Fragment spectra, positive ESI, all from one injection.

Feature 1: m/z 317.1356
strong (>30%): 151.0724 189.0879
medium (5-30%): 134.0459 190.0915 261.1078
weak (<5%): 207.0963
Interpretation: By mass alone: 134.0459 C5H4N5+. Formula candidates: C14H17N6O3+ 0.58. If right, neutral C14H16N6O3, [M+H]+. Retention 137 s.

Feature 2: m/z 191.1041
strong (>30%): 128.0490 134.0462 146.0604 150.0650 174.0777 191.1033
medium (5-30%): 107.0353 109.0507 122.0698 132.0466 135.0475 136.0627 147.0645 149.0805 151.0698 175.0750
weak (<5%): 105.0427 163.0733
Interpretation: Mass differences fit NH3 to 174.0777. Ion C8H11N6+, likely [M+H]+ of C8H10N6; structure open. A better scan would help confirm this. Retention 147 s.
Chance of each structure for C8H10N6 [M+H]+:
  6-N-cyclopropyl-7H-purine-2,6-diamine, Nc1nc(NC2CC2)c2[nH]cnc2n1: 0.39
  2-N-cyclopropyl-7H-purine-2,6-diamine, Nc1nc(NC2CC2)nc2nc[nH]c12: 0.06
  none of these: 0.55

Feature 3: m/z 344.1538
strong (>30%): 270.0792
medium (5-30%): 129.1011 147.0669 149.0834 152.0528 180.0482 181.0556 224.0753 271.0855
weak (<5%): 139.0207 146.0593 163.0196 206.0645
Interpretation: Fragments: 270.0792 C12H16NO4S+, 180.0482 C9H10NOS+, 152.0528 C8H10NS+, 146.0593 C9H8NO+, 139.0207 C7H7OS+. Tentative composition C16H26NO5S+. Retention 150 s.

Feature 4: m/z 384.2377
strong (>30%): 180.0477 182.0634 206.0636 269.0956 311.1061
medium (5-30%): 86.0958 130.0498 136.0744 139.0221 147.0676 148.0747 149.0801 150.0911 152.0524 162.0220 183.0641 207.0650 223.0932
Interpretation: By mass alone: 150.0911 C9H12NO+, 130.0498 C5H8NO3+, 86.0958 C5H12N+. Retention 159 s.

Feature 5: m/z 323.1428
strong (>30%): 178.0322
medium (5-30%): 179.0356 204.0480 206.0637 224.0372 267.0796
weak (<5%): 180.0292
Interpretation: Mass differences fit C4H8 to 267.0796. Ion C16H23N2O3S+, likely [M+H]+ of C16H22N2O3S; structure open. Retention 166 s.

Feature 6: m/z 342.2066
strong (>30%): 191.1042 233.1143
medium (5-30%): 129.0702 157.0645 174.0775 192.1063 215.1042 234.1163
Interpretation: Tentative composition C21H28NO3+. Some main peaks are unassigned, so the spectrum may be mixed. Retention 169 s.

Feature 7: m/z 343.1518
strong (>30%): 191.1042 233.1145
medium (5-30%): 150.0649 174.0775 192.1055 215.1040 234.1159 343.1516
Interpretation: Fragment formulas: 233.1145 C10H13N6O+, 215.1040 C10H11N6+, 191.1042 C8H11N6+, 174.0775 C8H8N5+. Ion C16H19N6O3+, likely [M+H]+ of C16H18N6O3; structure open. Retention 169 s.
Chance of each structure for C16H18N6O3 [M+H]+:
  CC(=O)Nc1nc(NC2CC2)c2ncn(C3C=CC(C(=O)O)C3)c2n1 (in silico): 0.18
  none of these: 0.82

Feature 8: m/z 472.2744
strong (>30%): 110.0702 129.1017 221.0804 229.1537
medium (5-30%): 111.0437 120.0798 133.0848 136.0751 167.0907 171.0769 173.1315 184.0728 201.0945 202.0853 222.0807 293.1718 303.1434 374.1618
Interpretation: By mass alone: 173.1315 C13H17+, 120.0798 C8H10N+. Retention 177 s.

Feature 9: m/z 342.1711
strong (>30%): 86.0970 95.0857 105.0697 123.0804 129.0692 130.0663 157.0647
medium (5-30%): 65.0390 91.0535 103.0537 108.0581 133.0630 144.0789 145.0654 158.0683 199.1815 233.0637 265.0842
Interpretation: Tentative composition C20H24NO4+. Retention 182 s.

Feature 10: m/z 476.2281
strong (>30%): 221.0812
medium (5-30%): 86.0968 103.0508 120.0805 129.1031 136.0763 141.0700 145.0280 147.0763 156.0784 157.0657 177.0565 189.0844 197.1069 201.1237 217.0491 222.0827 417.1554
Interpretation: Mass differences fit C3H9N to 417.1554. Tentative composition C25H34NO8+. Retention 183 s.

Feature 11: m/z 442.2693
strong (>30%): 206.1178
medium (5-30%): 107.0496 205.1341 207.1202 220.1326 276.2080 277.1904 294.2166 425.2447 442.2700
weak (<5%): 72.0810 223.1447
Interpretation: Ion C25H36N3O4+, likely [M+H]+ of C25H35N3O4; structure open. Class: Phenols. Retention 184 s.
Chance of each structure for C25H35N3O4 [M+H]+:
  NCCCCN(CCCNC(=O)CCc1ccc(O)cc1)C(=O)CCc1ccc(O)cc1 (in silico): 0.11
  O=C(CCc1ccc(O)cc1)NCCCCNCCCNC(=O)CCc1ccc(O)cc1 (in silico): 0.05
  none of these: 0.84

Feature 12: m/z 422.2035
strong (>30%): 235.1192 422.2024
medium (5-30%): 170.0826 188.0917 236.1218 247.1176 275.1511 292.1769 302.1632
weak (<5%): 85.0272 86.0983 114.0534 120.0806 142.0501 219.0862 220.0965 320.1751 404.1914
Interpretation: Tentatively COc1cc2nc(N(C)CCCNC(=O)C(O)CCC(=O)O)nc(N)c2cc1OC (C19H27N5O6, [M+H]+). Class: Fatty Acyls. Retention 187 s.
Chance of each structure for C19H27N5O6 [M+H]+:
  COc1cc2nc(N(C)CCCNC(=O)C(O)CCC(=O)O)nc(N)c2cc1OC: 0.53
  none of these: 0.47

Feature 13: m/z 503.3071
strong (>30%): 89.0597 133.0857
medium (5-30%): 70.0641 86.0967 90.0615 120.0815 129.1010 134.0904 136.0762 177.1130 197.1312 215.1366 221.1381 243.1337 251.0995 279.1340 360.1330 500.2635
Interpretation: By mass alone: 136.0762 C8H10NO+, 133.0857 C6H13O3+, 89.0597 C4H9O2+, 86.0967 C5H12N+. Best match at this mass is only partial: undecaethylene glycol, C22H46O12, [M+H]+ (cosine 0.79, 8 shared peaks). Retention 193 s.

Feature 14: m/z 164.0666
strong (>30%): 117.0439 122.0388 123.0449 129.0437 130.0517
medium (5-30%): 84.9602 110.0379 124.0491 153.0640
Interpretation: By mass alone: 117.0439 C7H5N2+. Retention 195 s.

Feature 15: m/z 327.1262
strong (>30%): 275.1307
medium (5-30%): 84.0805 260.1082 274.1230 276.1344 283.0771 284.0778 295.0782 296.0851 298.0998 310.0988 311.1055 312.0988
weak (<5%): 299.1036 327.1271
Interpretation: Mass differences fit NH3 to 310.0988. Ion C19H20ClN2O+, likely [M+H]+ of C19H19ClN2O; structure open. Retention 196 s.

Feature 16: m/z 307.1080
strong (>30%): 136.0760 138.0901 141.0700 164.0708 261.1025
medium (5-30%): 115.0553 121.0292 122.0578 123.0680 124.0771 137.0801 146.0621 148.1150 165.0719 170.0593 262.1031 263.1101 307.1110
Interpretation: Mass differences fit CH2O2 to 261.1025. Ion C18H15N2O3+, likely [M+H]+ of C18H14N2O3; structure open. A better scan would help confirm this. Retention 203 s.

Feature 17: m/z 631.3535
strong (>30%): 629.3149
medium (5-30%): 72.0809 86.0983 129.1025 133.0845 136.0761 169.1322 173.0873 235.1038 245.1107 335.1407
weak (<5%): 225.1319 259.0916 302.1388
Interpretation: Tentative composition C28H55O15+. A better scan would help confirm this. Some main peaks are unassigned, so the spectrum may be mixed. Retention 203 s.

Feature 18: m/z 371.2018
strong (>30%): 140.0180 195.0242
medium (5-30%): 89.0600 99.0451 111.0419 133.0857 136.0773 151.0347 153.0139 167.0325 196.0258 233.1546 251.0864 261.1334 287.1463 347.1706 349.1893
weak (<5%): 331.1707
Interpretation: By mass alone: 133.0857 C6H13O3+, 89.0600 C4H9O2+. Retention 211 s.

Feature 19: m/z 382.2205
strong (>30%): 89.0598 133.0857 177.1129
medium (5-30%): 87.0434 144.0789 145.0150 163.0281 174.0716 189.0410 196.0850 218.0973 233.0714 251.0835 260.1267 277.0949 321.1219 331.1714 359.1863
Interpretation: Tentative composition C20H32NO6+. A better scan would help confirm this. Retention 216 s.

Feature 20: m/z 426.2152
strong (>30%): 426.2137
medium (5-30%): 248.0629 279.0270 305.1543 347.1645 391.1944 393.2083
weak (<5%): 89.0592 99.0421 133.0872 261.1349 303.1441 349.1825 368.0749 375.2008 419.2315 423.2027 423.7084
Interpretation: Tentative composition C22H28N5O4+. A better scan would help confirm this. Retention 218 s.

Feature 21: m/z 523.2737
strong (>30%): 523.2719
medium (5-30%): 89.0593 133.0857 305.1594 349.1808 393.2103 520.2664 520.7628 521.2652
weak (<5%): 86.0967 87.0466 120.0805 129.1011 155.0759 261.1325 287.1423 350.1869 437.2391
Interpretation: By mass alone: 133.0857 C6H13O3+, 120.0805 C8H10N+, 89.0593 C4H9O2+, 86.0967 C5H12N+. Retention 219 s.

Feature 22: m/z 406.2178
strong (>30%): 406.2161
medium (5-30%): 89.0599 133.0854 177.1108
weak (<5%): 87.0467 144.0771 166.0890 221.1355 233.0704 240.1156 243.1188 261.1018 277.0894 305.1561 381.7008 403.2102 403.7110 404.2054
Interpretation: By mass alone: 89.0599 C4H9O2+. Retention 220 s.

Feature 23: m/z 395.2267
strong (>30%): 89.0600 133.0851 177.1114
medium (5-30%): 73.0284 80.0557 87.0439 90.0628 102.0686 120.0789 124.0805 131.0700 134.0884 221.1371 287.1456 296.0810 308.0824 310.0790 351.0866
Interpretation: Likely magnesium adduct ion: MgC18H33N3O5+. Retention 220 s.

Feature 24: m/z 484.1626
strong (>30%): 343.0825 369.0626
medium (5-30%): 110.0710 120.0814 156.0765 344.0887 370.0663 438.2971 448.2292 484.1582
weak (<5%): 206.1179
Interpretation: Main product ions: 369.0626 C15H14N4NaO4S+, 343.0825 C14H16N4NaO3S+, 206.1179 C12H16NO2+, 156.0765 C6H10N3O2+, 120.0814 C8H10N+, 110.0710 C5H8N3+. Ion C21H27N5NaO5S+, likely [M+Na]+ of C21H27N5O5S; structure open. Class: Benzene and substituted derivatives. Retention 222 s.
Chance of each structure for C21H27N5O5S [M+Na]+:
  4-trans-Hydroxyglipizide, Cc1cnc(C(=O)NCCc2ccc(S(=O)(=O)NC(=O)NC3CCC(O)CC3)cc2)cn1: 0.23
  Cc1cnc(C(=O)NCCc2ccc(S(=O)(=O)NC(=O)NC3CCCCC3O)cc2)cn1 (in silico): 0.05
  3-cis-Hydroxyglipizide, Cc1cnc(C(=O)NCCc2ccc(S(=O)(=O)NC(=O)NC3CCCC(O)C3)cc2)cn1: 0.04
  none of these: 0.68

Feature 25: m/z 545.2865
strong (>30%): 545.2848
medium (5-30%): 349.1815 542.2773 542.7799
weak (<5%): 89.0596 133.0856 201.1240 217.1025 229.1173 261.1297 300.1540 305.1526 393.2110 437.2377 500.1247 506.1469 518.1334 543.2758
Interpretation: By mass alone: 133.0856 C6H13O3+, 89.0596 C4H9O2+. Retention 222 s.

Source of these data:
Source: Homo sapiens
Acquired on: maXis
Preparation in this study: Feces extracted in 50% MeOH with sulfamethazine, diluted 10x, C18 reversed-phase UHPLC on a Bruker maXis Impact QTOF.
This injection: extract: 50% methanol; clinical group: HIV infection with opioid and methamphetamine addiction; treatment: with buffer; material: feces; method: C18 RP-UHPLC, Bruker maXis Impact
Project: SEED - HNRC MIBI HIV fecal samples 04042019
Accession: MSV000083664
